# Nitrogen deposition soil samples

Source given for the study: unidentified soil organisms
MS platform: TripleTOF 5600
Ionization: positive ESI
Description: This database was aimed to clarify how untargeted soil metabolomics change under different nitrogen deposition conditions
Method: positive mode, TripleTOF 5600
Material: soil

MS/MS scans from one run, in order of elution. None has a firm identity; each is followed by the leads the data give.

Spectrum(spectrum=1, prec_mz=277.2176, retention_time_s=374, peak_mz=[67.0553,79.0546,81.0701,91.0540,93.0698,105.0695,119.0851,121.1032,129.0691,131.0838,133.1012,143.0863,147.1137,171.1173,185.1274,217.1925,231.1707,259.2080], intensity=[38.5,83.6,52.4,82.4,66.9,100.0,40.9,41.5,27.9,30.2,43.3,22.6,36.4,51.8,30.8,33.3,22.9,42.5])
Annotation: Ion formula probably C18H29O2+. This scan alone may not settle the call. (p = 0.76).
Peak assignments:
- 67.0553 = C5H7+
- 79.0546 = C6H7+
- 81.0701 = C6H9+
- 91.0540 = C7H7+
- 93.0698 = C7H9+
- 105.0695 = C8H9+
- 119.0851 = C9H11+
- 129.0691 = C10H9+
- 133.1012 = C10H13+
- 143.0863 = C11H11+
- 259.2080 = C18H27O+

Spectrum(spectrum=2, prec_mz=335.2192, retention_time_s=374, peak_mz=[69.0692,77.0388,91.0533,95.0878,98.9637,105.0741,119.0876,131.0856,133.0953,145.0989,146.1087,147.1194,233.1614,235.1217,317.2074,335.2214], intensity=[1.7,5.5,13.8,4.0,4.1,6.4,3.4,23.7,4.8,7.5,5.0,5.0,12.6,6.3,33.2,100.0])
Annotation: Ion formula probably C18H32NaO4+. Another ion of the same compound would help confirm this. (p = 0.73).
Peak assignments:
- 69.0692 = C5H9+
- 77.0388 = C6H5+
- 131.0856 = C10H11+
- 317.2074 = C18H30NaO3+
- 335.2214 = C18H32NaO4+ precursor

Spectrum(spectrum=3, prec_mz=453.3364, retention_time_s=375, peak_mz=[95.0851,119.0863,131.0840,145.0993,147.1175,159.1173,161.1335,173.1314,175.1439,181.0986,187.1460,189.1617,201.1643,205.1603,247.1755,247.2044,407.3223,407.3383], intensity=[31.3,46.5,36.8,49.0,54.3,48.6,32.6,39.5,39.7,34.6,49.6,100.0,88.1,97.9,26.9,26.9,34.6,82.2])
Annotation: Small ions: 161.1335 C12H17+, 159.1173 C12H15+, 147.1175 C11H15+, 119.0863 C9H11+. No formula scored well. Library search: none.

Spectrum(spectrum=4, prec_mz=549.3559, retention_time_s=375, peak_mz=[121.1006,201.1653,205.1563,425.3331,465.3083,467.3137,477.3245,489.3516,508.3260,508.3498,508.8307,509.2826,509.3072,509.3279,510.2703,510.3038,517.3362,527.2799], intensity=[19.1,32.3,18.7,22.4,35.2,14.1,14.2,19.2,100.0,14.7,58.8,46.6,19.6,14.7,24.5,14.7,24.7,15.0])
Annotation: No formula scored well. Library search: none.

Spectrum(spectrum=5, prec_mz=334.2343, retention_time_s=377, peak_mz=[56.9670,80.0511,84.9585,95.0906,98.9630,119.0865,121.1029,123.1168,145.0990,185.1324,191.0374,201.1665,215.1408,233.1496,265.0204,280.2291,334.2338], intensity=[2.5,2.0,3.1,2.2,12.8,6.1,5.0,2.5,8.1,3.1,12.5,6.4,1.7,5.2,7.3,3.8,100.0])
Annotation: Small ions: 121.1029 C9H13+, 119.0865 C9H11+, 80.0511 C5H6N+. No formula scored well. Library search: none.

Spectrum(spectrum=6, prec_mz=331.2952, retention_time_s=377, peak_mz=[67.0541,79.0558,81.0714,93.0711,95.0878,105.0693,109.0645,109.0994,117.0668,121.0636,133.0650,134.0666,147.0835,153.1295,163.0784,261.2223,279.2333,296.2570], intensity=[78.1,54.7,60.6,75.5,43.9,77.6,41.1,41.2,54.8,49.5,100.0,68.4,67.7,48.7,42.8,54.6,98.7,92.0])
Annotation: Ion formula probably C18H39N2O3+. Another ion of the same compound would help confirm this. (p = 0.71).
Peak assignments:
- 67.0541 = C5H7+
- 79.0558 = C6H7+
- 81.0714 = C6H9+
- 93.0711 = C7H9+
- 105.0693 = C8H9+
- 109.0645 = C7H9O+
- 117.0668 = C4H9N2O2+
- 121.0636 = C8H9O+
- 133.0650 = C9H9O+
- 296.2570 = C18H34NO2+

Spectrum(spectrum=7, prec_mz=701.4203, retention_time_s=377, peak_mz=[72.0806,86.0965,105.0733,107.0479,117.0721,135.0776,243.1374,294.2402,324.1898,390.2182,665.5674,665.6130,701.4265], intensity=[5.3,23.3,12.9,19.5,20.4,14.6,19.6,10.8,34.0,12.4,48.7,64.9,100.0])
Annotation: Small ions: 86.0965 C5H12N+, 72.0806 C4H10N+. No formula scored well. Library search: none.

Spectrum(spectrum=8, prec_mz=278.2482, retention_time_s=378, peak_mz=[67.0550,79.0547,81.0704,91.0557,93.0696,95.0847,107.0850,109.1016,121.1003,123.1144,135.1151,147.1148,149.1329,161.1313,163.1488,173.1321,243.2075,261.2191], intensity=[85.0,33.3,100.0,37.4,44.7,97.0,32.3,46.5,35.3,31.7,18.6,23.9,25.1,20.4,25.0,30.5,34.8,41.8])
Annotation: Tentatively the lipid FA 18:3 amide (C18H31NO, [M+H]+). (p = 0.65).
Peak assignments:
- 67.0550 = C5H7+
- 79.0547 = C6H7+
- 81.0704 = C6H9+
- 91.0557 = C7H7+
- 93.0696 = C7H9+
- 95.0847 = C7H11+
- 107.0850 = C8H11+
- 109.1016 = C8H13+
- 121.1003 = C9H13+
- 149.1329 = C11H17+
- 161.1313 = C12H17+
- 163.1488 = C12H19+
- 261.2191 = C18H29O+

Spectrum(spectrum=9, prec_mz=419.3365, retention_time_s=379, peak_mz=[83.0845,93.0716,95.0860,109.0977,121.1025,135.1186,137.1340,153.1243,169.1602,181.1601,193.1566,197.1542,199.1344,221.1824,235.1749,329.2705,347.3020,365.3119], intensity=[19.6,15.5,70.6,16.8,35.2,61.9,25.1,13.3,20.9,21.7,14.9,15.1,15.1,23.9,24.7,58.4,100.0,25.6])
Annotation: Ion formula probably C23H47O6+. This scan alone may not settle the call. (p = 0.74).
Peak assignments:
- 83.0845 = C6H11+
- 93.0716 = C7H9+
- 95.0860 = C7H11+
- 121.1025 = C9H13+
- 137.1340 = C10H17+
- 169.1602 = C11H21O+
- 181.1601 = C12H21O+
- 197.1542 = C12H21O2+
- 199.1344 = C11H19O3+
- 329.2705 = C19H37O4+

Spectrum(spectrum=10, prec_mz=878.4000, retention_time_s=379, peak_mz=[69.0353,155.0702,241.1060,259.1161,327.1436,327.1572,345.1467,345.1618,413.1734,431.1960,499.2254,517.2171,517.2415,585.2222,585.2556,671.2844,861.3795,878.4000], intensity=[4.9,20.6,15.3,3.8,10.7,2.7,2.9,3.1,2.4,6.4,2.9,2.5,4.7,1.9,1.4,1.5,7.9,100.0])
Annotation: Ion formula probably C40H64NO20+. (p = 0.80).
Peak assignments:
- 155.0702 = C8H11O3+
- 241.1060 = C12H17O5+
- 259.1161 = C12H19O6+
- 327.1436 = C16H23O7+
- 327.1572 = C20H23O4+
- 345.1467 = C23H21O3+
- 345.1618 = C27H21+
- 413.1734 = C27H25O4+
- 517.2415 = C28H37O9+
- 861.3795 = C40H61O20+
- 878.4000 = C40H64NO20+ precursor

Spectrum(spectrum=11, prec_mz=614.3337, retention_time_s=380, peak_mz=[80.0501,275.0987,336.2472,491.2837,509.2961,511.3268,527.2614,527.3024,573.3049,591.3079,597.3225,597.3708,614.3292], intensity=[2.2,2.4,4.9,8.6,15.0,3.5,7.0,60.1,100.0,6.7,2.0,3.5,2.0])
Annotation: Ranked ion formulas (unconfirmed): C34H48NO9+ 0.22. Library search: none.

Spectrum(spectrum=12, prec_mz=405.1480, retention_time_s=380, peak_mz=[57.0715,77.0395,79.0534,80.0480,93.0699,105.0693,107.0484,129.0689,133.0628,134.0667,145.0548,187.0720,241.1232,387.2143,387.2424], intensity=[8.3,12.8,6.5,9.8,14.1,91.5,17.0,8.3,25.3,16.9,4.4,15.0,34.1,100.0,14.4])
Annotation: Small ions: 77.0395 C6H5+, 57.0715 C4H9+. No formula scored well. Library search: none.

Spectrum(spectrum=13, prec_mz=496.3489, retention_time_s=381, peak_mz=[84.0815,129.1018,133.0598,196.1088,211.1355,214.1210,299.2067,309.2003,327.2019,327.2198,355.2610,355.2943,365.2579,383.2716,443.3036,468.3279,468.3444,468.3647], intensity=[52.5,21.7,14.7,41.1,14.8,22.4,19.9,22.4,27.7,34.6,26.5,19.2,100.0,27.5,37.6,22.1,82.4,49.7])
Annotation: Small ions: 84.0815 C5H10N+. No formula scored well. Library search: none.

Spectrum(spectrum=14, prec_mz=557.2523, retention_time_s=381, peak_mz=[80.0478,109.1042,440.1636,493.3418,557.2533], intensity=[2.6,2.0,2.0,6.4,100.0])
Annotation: Ion formula probably C32H38NaO7+. Another ion of the same compound would help confirm this.

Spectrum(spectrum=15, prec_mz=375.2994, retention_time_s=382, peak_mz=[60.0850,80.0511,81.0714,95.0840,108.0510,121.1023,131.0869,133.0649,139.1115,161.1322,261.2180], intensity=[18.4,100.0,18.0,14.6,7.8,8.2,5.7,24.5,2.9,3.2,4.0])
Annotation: Ranked ion formulas (unconfirmed): C23H39N2O2+ 0.57. The first would be C23H38N2O2 as [M+H]+. Assuming C23H39N2O2+: peaks explained: 133.0649 C9H9O+, 131.0869 C10H11+, 121.1023 C9H13+, 81.0714 C6H9+, 80.0511 C5H6N+. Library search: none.

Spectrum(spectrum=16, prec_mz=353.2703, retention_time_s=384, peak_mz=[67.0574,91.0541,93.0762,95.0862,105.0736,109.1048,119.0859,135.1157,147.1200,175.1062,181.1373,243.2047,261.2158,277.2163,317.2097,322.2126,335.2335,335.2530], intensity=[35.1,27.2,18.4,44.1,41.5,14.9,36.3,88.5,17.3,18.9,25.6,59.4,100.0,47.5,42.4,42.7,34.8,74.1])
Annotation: Small ions: 119.0859 C9H11+, 95.0862 C7H11+. No formula scored well. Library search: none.

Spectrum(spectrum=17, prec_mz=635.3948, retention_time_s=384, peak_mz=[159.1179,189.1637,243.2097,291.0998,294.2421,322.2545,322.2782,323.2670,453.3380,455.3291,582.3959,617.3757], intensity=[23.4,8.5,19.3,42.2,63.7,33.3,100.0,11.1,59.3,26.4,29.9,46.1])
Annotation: Ion formula probably C39H55O7+.

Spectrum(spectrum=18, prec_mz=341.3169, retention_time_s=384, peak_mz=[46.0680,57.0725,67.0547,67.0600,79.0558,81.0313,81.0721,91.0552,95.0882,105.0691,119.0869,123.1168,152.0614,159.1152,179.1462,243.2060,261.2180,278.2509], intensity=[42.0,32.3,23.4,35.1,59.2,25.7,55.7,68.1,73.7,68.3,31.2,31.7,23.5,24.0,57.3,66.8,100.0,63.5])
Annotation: Small ions: 91.0552 C7H7+, 79.0558 C6H7+, 67.0547 C5H7+. No formula scored well. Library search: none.

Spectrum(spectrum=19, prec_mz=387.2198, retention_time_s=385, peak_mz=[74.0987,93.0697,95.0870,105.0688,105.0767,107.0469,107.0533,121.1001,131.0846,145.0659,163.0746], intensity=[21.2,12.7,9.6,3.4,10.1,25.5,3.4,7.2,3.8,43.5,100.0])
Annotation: Ion formula probably C23H31O5+. This scan alone may not settle the call. (p = 0.62).
Peak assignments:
- 93.0697 = C7H9+
- 95.0870 = C7H11+
- 121.1001 = C9H13+
- 145.0659 = C10H9O+
- 163.0746 = C10H11O2+

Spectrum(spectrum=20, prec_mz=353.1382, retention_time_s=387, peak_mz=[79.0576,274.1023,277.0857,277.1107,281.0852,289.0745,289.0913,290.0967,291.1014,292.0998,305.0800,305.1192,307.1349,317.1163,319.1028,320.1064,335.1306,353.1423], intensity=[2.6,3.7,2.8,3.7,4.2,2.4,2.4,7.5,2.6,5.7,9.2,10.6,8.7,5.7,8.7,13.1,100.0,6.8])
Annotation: Ion C21H21O5+, likely [M+H]+ of C21H20O5; structure open. (p = 0.83).
Peak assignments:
- 305.0800 = C19H13O4+
- 305.1192 = C20H17O3+
- 307.1349 = C20H19O3+
- 317.1163 = C21H17O3+
- 335.1306 = C21H19O4+
- 353.1423 = C21H21O5+ precursor

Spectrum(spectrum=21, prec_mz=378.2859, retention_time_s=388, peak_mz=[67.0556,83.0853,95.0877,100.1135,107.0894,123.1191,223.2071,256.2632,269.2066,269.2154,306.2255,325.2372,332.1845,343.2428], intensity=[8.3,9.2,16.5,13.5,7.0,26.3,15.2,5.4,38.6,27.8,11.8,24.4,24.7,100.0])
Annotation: Small ions: 100.1135 C6H14N+, 83.0853 C6H11+, 67.0556 C5H7+. No formula scored well. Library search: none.

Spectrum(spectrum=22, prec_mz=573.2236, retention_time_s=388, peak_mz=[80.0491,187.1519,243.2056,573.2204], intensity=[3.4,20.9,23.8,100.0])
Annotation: Ion formula probably C32H38KO7+. Another ion of the same compound would help confirm this.

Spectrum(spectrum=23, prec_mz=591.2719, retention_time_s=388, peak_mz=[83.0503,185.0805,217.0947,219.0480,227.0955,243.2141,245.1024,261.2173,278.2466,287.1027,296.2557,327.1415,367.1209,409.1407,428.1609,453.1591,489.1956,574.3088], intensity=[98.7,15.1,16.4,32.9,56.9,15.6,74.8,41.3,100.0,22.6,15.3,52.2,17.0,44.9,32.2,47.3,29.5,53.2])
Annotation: No formula scored well. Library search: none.

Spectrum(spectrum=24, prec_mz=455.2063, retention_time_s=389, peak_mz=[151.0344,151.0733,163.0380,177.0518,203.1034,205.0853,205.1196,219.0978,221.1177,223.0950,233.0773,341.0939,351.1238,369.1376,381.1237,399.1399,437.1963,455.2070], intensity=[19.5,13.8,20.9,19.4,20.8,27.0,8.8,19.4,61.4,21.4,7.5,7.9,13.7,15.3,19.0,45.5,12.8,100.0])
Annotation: Ion formula probably C24H32NaO7+. (p = 0.80).
Peak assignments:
- 151.0733 = C7H12NaO2+
- 177.0518 = C8H10NaO3+
- 203.1034 = C11H16NaO2+
- 205.1196 = C11H18NaO2+
- 219.0978 = C11H16NaO3+
- 221.1177 = C13H17O3+
- 233.0773 = C11H14NaO4+
- 399.1399 = C20H24NaO7+
- 437.1963 = C24H30NaO6+
- 455.2070 = C24H32NaO7+ precursor

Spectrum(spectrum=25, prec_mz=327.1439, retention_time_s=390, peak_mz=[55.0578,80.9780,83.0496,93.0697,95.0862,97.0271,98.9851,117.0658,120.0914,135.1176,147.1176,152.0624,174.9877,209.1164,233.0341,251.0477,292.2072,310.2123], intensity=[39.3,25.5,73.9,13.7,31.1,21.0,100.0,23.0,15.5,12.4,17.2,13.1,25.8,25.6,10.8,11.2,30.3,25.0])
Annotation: Small ions: 147.1176 C11H15+, 135.1176 C10H15+, 95.0862 C7H11+. No formula scored well. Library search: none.
